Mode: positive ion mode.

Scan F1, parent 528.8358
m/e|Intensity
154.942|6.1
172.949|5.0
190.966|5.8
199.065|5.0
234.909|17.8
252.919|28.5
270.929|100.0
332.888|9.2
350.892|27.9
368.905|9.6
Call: Likely inorganic or metal-containing ion. tR 261 s.

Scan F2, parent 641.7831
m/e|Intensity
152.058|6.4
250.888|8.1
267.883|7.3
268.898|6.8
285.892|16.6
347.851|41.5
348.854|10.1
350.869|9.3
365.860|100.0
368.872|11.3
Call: Likely inorganic or metal-containing ion. tR 298 s.

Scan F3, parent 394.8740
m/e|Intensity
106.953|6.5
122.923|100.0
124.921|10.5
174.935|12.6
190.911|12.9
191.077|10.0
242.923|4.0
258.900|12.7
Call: Likely inorganic or metal-containing ion. tR 74 s.

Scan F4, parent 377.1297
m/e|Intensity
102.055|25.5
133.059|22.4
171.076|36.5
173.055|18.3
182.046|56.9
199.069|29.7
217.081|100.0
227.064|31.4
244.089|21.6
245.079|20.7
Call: Tentatively Asp-Glu-Asn, NC(=O)CC(NC(=O)C(CCC(=O)O)NC(=O)C(N)CC(=O)O)C(=O)O or a related isomer (C13H20N4O9, [M+H]+). tR 154 s.
Ranked candidates for C13H20N4O9 [M+H]+: 0.60 Asp-Glu-Asn, NC(=O)CC(NC(=O)C(CCC(=O)O)NC(=O)C(N)CC(=O)O)C(=O)O; 0.40 none of these
Peak assignments: m/z 102.055 C4H8NO2+; m/z 171.076 C7H11N2O3+; m/z 173.055 C6H9N2O4+; m/z 182.046 C8H8NO4+; m/z 217.081 C8H13N2O5+; m/z 245.079 C9H13N2O6+

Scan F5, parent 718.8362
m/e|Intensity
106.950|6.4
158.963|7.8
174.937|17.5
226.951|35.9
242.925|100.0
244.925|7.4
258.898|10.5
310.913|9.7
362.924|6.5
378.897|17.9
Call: Reads as salt cluster ion (C10H10O20Na10K+). tR 71 s.

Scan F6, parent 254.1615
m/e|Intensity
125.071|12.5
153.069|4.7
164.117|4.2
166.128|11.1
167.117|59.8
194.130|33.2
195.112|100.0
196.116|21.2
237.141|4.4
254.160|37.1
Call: Tentatively Verpacamide A, NC(N)=NCCCC1NC(=O)C2CCCN2C1=O or a related isomer (C11H19N5O2, [M+H]+). Likely class: Carboxylic acids and derivatives. tR 291 s.
Ranked candidates for C11H19N5O2 [M+H]+: 0.38 Verpacamide A, NC(N)=NCCCC1NC(=O)C2CCCN2C1=O; 0.62 none of these
Peak assignments: m/z 125.071 C6H9N2O+; m/z 164.117 C9H14N3+ (loss of C2H6N2O2); m/z 194.130 C10H16N3O+ (loss of CH4N2O); m/z 195.112 C10H15N2O2+ (loss of CH5N3); m/z 254.160 C11H20N5O2+ (precursor)

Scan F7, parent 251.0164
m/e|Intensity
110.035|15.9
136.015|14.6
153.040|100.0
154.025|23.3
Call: Losses from the precursor: H3PO4 to 153.040. Formula candidates: C7H11N2O4S2+, score 0.10. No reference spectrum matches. tR 260 s.

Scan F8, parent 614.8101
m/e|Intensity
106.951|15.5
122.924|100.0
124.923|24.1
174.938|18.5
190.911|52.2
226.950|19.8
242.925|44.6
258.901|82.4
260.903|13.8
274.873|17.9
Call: Likely inorganic or metal-containing ion. tR 81 s.

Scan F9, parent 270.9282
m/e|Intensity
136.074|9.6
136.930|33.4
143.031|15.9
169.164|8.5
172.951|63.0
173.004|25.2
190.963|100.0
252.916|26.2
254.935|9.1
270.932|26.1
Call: Losses from the precursor: H2O to 252.916, HPO3 to 190.963, H3PO4 to 172.951. Formula: undetermined. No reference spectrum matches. tR 302 s.

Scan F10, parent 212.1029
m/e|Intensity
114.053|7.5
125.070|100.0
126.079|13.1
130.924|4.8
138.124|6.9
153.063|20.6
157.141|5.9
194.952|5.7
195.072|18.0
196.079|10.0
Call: Ion C9H14N3O3+, likely [M+H]+ of C9H13N3O3; structure open. Likely class: Carboxylic acids and derivatives. This scan alone may not settle the call. tR 311 s.
Ranked candidates for C9H13N3O3 [M+H]+: 0.06 NC(=O)CC1NC(=O)C2CCCN2C1=O (in silico); 0.04 2-amino-3-(4,6-dimethyl-2-oxopyrimidin-1-yl)propanoic acid, Cc1cc(C)n(CC(N)C(=O)O)c(=O)n1; 0.90 none of these
Peak assignments: m/z 125.070 C6H9N2O+ (loss of C3H5NO2)

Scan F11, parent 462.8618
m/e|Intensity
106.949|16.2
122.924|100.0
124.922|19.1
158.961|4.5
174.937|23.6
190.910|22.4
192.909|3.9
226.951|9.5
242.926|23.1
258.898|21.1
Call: Likely inorganic or metal-containing ion. tR 74 s.

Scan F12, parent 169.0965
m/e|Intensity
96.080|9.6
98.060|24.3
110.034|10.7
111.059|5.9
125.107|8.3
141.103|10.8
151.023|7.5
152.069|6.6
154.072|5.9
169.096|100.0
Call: Ion C8H13N2O2+, likely [M+H]+ of C8H12N2O2; structure open. tR 502 s.

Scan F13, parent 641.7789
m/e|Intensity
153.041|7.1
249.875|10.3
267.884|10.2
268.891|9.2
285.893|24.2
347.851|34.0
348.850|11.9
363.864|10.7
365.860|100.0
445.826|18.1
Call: Likely inorganic or metal-containing ion. tR 262 s.

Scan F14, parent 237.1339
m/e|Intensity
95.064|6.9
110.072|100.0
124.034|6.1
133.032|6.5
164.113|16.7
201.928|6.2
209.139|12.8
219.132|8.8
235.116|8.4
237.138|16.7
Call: Ion C11H17N4O2+, likely [M+H]+ of C11H16N4O2; structure open. This scan alone may not settle the call. tR 181 s.
Ranked candidates for C11H18N4O3 [M+H-H2O]+: 0.11 histidyl-dl-valine, CC(C)C(NC(=O)C(N)Cc1cnc[nH]1)C(=O)O; 0.89 none of these
Peak assignments: m/z 110.072 C5H8N3+; m/z 209.139 C10H17N4O+ (loss of CO)

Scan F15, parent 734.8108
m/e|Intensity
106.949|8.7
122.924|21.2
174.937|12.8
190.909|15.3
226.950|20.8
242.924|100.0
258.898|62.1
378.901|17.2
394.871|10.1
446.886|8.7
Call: Reads as salt cluster ion (C10O10F15Na4K2+). tR 72 s.

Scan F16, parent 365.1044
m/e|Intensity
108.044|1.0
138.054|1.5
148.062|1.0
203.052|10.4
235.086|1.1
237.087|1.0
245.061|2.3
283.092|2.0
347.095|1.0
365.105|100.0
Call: Ion C12H22NaO11+, likely [M+Na]+ of C12H22O11; structure open. Likely class: Organooxygen compounds. tR 94 s.
Ranked candidates for C12H22O11 [M+Na]+: 0.10 Palatinose, O=C(CO)C(O)C(O)C(O)COC1OC(CO)C(O)C(O)C1O; 0.90 none of these
Peak assignments: m/z 203.052 C6H12NaO6+; m/z 245.061 C8H14NaO7+; m/z 347.095 C12H20NaO10+ (loss of H2O); m/z 365.105 C12H22NaO11+ (precursor)

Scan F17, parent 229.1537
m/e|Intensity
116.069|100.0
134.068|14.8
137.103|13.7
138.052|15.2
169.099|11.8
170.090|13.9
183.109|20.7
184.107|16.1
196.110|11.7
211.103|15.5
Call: Small ions: 116.069 C5H10NO2+. Formula: undetermined. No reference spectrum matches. tR 500 s.

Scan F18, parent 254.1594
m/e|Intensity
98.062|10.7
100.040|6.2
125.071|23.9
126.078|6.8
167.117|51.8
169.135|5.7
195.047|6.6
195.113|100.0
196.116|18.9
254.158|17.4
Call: Tentatively Verpacamide A, NC(N)=NCCCC1NC(=O)C2CCCN2C1=O or a related isomer (C11H19N5O2, [M+H]+). This scan alone may not settle the call. tR 451 s.
Ranked candidates for C11H19N5O2 [M+H]+: 0.52 Verpacamide A, NC(N)=NCCCC1NC(=O)C2CCCN2C1=O; 0.48 none of these
Peak assignments: m/z 98.062 C5H8NO+; m/z 100.040 C4H6NO2+; m/z 125.071 C6H9N2O+; m/z 167.117 C9H15N2O+ (loss of C2H5N3O); m/z 169.135 C9H17N2O+ (loss of C2H3N3O); m/z 195.113 C10H15N2O2+ (loss of CH5N3); m/z 254.158 C11H20N5O2+ (precursor)

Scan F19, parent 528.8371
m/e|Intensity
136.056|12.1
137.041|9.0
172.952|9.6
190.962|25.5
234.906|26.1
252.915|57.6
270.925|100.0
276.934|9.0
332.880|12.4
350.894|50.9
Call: Likely inorganic or metal-containing ion. tR 293 s.

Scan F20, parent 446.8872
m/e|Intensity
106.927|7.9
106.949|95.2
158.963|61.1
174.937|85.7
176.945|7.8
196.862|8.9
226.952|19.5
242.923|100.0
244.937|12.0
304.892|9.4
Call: Likely inorganic or metal-containing ion. tR 71 s.

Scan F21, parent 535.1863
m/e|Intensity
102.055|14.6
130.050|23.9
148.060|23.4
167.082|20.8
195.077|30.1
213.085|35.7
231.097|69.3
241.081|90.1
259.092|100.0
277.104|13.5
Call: Small ions: 102.055 C4H8NO2+. Formula candidates: C24H31N4O8S+, score 0.09. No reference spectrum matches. tR 212 s.

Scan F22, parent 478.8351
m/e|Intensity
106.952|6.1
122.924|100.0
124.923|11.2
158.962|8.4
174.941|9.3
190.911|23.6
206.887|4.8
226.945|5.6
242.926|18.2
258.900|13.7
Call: Likely inorganic or metal-containing ion. tR 77 s.

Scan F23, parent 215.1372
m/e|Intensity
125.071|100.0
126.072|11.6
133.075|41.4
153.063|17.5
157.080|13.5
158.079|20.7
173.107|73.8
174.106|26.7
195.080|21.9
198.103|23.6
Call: Formula: undetermined. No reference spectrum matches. tR 498 s.

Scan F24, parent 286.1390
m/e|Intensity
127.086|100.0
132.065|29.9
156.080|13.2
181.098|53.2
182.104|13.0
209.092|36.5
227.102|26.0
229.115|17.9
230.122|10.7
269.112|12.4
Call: Losses from the precursor: NH3 to 269.112. Formula candidates: C12H20N3O5+, score 0.77. Top candidate: [M+H]+ of C12H19N3O5. Assuming C12H20N3O5+: main product ions: 269.112 C12H17N2O5+, 227.102 C10H15N2O4+, 209.092 C10H13N2O3+, 181.098 C9H13N2O2+, 156.080 C11H10N+, 132.065 C5H10NO3+, 127.086 C6H11N2O+. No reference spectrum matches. tR 109 s.

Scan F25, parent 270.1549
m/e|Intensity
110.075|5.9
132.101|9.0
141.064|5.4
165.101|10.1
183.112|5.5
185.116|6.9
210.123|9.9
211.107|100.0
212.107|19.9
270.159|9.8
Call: Ion C11H20N5O3+, likely [M+H]+ of C11H19N5O3; structure open. tR 183 s.
Ranked candidates for C11H19N5O3 [M+H]+: 0.15 N=C(N)NCCCC1NC(=O)C2CC(O)CN2C1=O (in silico); 0.03 NC(N)=NCCCC1NC2CCC(C(=O)O)N2C1=O (in silico); 0.82 none of these
Peak assignments: m/z 132.101 C6H14NO2+; m/z 183.112 C9H15N2O2+ (loss of C2H5N3O); m/z 210.123 C10H16N3O2+ (loss of CH4N2O); m/z 211.107 C10H15N2O3+ (loss of CH5N3); m/z 270.159 C11H20N5O3+ (precursor)

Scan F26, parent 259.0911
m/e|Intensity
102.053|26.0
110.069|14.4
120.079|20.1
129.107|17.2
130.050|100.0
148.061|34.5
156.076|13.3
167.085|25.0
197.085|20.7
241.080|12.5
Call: Possibly a dimer of the ion at 130.050. Losses from the precursor: H2O to 241.080, C5H7NO3 to 130.050. Small ions: 102.053 C4H8NO2+. Formula: undetermined. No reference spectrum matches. tR 498 s.

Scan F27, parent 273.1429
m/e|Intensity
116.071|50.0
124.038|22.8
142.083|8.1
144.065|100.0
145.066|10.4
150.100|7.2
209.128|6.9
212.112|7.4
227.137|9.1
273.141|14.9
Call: Small ions: 116.071 C5H10NO2+. Formula candidates: C12H21N2O5+, score 0.25. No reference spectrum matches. tR 188 s.

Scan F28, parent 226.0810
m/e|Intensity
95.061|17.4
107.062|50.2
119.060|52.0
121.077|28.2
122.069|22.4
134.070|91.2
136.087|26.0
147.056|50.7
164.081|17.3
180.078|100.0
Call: Ion C9H12N3O4+, likely [M+H]+ of C9H11N3O4; structure open. Likely class: Carboxylic acids and derivatives. tR 89 s.
Ranked candidates for C9H11N3O4 [M+H]+: 0.09 3-[(3S)-3-amino-3-carboxypropyl]pyrazine-2-carboxylic acid, NC(CCc1nccnc1C(=O)O)C(=O)O; 0.03 2-[5-(2-aminoethyl)-1H-imidazol-2-yl]but-2-enedioic acid, NCCc1cnc(C(=CC(=O)O)C(=O)O)[nH]1; 0.88 none of these
Peak assignments: m/z 95.061 C5H7N2+; m/z 107.062 C6H7N2+; m/z 119.060 C7H7N2+; m/z 121.077 C7H9N2+; m/z 134.070 C7H8N3+ (loss of C2H4O4); m/z 136.087 C7H10N3+ (loss of C2H2O4); m/z 147.056 C8H7N2O+ (loss of CH5NO3); m/z 164.081 C8H10N3O+ (loss of CH2O3); m/z 180.078 C8H10N3O2+ (loss of CH2O2)

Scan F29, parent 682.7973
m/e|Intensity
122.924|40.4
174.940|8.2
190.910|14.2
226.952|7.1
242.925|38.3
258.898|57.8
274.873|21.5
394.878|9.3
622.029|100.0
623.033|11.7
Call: Likely inorganic or metal-containing ion. This scan alone may not settle the call. tR 80 s.

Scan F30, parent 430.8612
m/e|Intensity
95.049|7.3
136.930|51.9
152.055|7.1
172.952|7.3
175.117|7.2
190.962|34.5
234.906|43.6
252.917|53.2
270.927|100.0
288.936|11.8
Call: Likely inorganic or metal-containing ion. This scan alone may not settle the call. tR 298 s.

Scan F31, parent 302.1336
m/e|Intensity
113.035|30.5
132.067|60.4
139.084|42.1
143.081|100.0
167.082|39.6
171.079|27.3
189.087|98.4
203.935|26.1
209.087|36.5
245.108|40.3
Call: Formula candidates: C12H20N3O6+, score 0.27. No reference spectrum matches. tR 89 s.

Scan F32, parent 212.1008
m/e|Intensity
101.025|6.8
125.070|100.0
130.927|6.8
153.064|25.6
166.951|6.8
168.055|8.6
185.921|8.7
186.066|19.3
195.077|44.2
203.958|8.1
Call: Ion C9H14N3O3+, likely [M+H]+ of C9H13N3O3; structure open. This scan alone may not settle the call. tR 351 s.
Peak assignments: m/z 101.025 C4H5O3+; m/z 125.070 C6H9N2O+ (loss of C3H5NO2); m/z 153.064 C7H9N2O2+ (loss of C2H5NO); m/z 195.077 C9H11N2O3+ (loss of NH3)

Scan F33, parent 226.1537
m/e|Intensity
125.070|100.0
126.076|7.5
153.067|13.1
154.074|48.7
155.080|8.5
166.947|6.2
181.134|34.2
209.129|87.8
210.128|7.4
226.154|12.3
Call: Ion C11H20N3O2+, likely [M+H]+ of C11H19N3O2; structure open. Likely class: Carboxylic acids and derivatives. tR 199 s.
Ranked candidates for C11H19N3O2 [M+H]+: 0.39 NCCCCC1NC(=O)C2CCCN2C1=O; 0.61 none of these
Peak assignments: m/z 125.070 C6H9N2O+; m/z 153.067 C7H9N2O2+ (loss of C4H11N); m/z 181.134 C10H17N2O+ (loss of CH3NO); m/z 209.129 C11H17N2O2+ (loss of NH3); m/z 226.154 C11H20N3O2+ (precursor)

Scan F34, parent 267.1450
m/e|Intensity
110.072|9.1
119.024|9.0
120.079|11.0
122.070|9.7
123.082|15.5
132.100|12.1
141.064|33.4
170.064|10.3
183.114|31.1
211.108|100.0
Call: Formula candidates: C12H19N4O3+, score 0.71. Top candidate: [M+H]+ of C12H18N4O3. Assuming C12H19N4O3+: fragments: 211.108 C10H15N2O3+, 183.114 C9H15N2O2+, 141.064 C6H9N2O2+, 123.082 C8H11O+, 122.070 C6H8N3+, 110.072 C5H8N3+. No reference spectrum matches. tR 180 s.

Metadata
Organism listed for the study: Colostethus panamansis
Instrument: maXis
Extract: ethyl acetate
Medium: R2A broth
Setting: ventral skin
Project: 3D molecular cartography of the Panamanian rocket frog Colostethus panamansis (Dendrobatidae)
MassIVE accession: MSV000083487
